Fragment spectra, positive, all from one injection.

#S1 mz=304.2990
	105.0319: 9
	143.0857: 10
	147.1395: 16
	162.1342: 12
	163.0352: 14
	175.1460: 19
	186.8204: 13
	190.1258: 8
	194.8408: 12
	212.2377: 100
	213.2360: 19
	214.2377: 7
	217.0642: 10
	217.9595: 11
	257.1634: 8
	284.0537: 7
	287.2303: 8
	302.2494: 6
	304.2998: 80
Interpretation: The ion is C21H38N+. Retention time: 363 s.

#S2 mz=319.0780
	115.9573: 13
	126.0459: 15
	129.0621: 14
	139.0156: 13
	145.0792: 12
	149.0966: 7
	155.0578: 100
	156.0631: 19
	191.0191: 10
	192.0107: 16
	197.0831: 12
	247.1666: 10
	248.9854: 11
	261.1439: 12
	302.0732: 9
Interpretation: Ion formula probably C20H15O2S+. This scan alone may not settle the call. Some main peaks are unassigned, so the spectrum may be mixed. Retention time: 364 s.

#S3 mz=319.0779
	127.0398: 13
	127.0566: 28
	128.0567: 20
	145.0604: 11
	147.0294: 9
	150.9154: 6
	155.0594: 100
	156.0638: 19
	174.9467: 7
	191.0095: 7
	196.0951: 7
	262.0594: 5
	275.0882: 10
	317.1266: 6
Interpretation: No formula scored well. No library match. Retention time: 372 s.

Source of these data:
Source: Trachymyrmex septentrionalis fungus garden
Mass spectrometer: maXis
Study design: Fungus gardens of the ant Trachymyrmex septentrionalis were extracted and profiled by LC-MS/MS for metabolomics. Samples are numbered fungus garden extracts with no explicit treatment groups, alongside methanol blanks and standard mixes.
Method: C18 UHPLC, maXis Q-TOF ESI
Extract: DCM:MeOH 2:1
Material: fungus garden
Project: 20180213 NSF FGA metadata MassIVE
Repository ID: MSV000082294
